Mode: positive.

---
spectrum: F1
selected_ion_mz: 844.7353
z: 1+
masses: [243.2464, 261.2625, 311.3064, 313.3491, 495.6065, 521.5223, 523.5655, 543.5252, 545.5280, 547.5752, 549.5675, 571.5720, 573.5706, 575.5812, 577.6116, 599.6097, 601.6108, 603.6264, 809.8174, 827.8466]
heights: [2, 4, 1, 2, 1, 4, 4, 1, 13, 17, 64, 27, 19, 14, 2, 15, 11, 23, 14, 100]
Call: Ion formula probably C53H98NO6+. Retention time: 1621 s.

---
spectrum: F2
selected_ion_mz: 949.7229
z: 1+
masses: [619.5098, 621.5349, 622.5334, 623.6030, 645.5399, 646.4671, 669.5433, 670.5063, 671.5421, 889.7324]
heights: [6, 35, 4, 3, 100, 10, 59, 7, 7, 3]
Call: Ion formula probably C61H98NaO6+. Retention time: 1595 s.
Assigned peaks: 619.5098 = C42H67O3+

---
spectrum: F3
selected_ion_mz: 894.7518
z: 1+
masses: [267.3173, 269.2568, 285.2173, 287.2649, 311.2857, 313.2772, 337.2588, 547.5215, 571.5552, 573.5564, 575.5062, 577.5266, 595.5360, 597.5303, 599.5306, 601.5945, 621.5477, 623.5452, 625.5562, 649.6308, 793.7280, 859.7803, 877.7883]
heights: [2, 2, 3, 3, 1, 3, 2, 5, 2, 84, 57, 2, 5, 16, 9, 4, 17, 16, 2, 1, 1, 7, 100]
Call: Ion formula C57H100NO6+; adduct and structure open. Retention time: 1606 s.

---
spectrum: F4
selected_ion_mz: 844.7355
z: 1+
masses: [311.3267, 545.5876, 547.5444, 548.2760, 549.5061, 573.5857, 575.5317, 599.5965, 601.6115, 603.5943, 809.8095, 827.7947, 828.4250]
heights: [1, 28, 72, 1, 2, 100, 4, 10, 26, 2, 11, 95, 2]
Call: Ion formula probably C53H98NO6+. Confidence 0.80. Retention time: 1604 s.
Assigned peaks: 599.5965 = C38H79O4+; 547.5444 = C37H71O2+

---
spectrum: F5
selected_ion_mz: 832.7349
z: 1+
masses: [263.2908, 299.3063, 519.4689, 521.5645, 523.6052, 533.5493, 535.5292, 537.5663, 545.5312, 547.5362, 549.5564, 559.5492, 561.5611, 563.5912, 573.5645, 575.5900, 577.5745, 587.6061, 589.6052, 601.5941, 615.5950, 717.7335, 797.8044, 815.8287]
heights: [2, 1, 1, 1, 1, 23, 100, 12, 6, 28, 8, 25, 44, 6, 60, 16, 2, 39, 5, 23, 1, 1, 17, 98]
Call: Ion formula probably C52H98NO6+. Retention time: 1623 s.

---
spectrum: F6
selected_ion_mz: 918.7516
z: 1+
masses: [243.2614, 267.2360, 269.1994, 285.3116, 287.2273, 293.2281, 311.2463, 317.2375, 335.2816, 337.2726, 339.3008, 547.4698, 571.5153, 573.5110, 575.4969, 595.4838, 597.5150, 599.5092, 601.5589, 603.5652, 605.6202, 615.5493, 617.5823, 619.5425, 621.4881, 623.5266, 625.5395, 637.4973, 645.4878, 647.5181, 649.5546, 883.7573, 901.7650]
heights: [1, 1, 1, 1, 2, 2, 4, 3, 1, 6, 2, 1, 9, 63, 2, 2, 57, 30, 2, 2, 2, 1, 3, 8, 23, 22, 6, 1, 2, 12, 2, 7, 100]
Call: Ion formula probably C59H100NO6+. Retention time: 1586 s.

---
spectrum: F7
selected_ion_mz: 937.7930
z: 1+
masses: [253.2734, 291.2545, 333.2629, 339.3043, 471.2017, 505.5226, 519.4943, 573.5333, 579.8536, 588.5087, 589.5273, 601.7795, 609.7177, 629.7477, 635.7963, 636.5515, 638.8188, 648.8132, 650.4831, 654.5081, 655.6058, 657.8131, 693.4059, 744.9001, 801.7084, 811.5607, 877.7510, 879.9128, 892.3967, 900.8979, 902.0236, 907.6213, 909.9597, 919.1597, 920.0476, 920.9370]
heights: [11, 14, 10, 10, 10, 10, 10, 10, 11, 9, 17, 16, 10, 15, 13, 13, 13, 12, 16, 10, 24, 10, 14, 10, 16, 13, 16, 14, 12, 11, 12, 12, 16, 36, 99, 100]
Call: Ion formula probably C59H105N2O6+. Another ion of the same compound would help confirm this. Retention time: 1614 s.

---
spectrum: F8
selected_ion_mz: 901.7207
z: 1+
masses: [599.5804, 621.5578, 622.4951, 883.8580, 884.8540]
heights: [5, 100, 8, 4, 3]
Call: Ion formula probably C57H98NaO6+. Retention time: 1613 s.

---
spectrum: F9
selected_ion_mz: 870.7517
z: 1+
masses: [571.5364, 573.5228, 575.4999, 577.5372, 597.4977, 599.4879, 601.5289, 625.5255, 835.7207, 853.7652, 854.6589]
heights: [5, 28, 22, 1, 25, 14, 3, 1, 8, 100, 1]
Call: Ion formula probably C55H100NO6+. Much of the strong signal is not assigned to this ion. Retention time: 1616 s.

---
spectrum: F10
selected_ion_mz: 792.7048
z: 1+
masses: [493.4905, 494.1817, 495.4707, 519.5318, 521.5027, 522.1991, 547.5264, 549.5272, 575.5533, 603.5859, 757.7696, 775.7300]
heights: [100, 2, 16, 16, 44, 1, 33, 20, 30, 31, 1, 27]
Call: Ion formula C49H94NO6+; adduct and structure open. A better scan would help confirm this. Much of the strong signal is not assigned to this ion. Retention time: 1599 s.

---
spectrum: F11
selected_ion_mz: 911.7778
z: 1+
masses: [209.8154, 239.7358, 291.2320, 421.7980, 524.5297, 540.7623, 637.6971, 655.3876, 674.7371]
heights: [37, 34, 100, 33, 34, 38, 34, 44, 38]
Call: Ion formula probably C57H103N2O6+. Another ion of the same compound would help confirm this. Confidence 0.56. Retention time: 1610 s.
Assigned peaks: 637.6971 = C42H89N2O+; 524.5297 = C38H68+•; 291.2320 = C19H31O2+

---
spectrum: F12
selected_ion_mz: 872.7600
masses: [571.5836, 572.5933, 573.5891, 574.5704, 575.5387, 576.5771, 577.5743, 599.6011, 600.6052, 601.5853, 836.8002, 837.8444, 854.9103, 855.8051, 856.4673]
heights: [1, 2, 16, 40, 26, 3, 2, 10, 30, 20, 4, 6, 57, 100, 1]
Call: Ion formula probably C55H100NO6+. The selected precursor is its M+2 isotope peak. Retention time: 1608 s.

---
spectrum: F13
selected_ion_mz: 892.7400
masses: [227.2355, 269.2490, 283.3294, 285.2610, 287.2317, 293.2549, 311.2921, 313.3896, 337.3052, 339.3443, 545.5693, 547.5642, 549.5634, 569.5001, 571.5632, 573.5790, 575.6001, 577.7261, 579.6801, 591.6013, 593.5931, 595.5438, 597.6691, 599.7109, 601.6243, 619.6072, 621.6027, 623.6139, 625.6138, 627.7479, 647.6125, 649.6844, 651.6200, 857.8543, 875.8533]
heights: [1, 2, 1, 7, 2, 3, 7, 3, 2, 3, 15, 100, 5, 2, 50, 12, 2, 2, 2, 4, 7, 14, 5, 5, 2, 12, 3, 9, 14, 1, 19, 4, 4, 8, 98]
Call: Ion formula probably C57H98NO6+. A better scan would help confirm this. Retention time: 1592 s.

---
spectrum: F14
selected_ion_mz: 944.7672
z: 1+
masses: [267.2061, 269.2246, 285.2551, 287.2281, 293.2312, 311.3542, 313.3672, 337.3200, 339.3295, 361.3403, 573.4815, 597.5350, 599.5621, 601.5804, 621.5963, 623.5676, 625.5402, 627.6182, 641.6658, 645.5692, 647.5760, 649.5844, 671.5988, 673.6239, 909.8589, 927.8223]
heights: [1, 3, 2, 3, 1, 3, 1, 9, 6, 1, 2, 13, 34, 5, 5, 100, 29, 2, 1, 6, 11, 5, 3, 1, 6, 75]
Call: Ion formula probably C61H102NO6+. A better scan would help confirm this. Retention time: 1602 s.

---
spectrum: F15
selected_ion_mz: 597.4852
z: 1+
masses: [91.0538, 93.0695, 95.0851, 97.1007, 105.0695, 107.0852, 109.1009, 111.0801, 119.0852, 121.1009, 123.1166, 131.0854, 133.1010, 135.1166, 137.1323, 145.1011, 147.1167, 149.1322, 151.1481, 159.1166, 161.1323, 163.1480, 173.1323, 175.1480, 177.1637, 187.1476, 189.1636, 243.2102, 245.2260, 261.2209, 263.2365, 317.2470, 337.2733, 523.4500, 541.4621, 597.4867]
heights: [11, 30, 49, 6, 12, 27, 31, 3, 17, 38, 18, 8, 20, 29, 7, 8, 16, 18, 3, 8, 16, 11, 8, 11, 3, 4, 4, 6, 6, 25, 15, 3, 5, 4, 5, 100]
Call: Likely formula C39H66O5 ([M+H-H2O]+, ion C39H65O4+). Likely class: Glycerolipids. Confidence 0.88. Retention time: 1589 s.
Assigned peaks: 597.4867 = C39H65O4+ (precursor); 541.4621 = C36H61O3+ (C3H4O lost); 523.4500 = C36H59O2+ (C3H6O2 lost); 337.2733 = C21H37O3+; 317.2470 = C21H33O2+; 263.2365 = C18H31O+; 261.2209 = C18H29O+; 245.2260 = C18H29+; 243.2102 = C18H27+; 189.1636 = C14H21+; 187.1476 = C14H19+; 177.1637 = C13H21+; 175.1480 = C13H19+; 173.1323 = C13H17+; 163.1480 = C12H19+; 161.1323 = C12H17+; 159.1166 = C12H15+; 151.1481 = C11H19+; 149.1322 = C11H17+; 147.1167 = C11H15+; 145.1011 = C11H13+; 137.1323 = C10H17+; 135.1166 = C10H15+; 133.1010 = C10H13+; 131.0854 = C10H11+; 123.1166 = C9H15+; 121.1009 = C9H13+; 119.0852 = C9H11+; 111.0801 = C7H11O+; 109.1009 = C8H13+; 107.0852 = C8H11+; 105.0695 = C8H9+; 97.1007 = C7H13+; 95.0851 = C7H11+; 93.0695 = C7H9+; 91.0538 = C7H7+

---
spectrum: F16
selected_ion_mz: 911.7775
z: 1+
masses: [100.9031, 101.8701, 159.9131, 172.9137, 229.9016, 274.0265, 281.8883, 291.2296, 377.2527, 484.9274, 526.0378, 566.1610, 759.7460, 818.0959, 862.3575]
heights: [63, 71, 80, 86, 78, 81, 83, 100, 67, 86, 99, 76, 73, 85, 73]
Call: Ion formula probably C57H103N2O6+. Another ion of the same compound would help confirm this. Retention time: 1619 s.

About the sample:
Source: Homo sapiens
MS platform: LTQ Velos ETD
Preparation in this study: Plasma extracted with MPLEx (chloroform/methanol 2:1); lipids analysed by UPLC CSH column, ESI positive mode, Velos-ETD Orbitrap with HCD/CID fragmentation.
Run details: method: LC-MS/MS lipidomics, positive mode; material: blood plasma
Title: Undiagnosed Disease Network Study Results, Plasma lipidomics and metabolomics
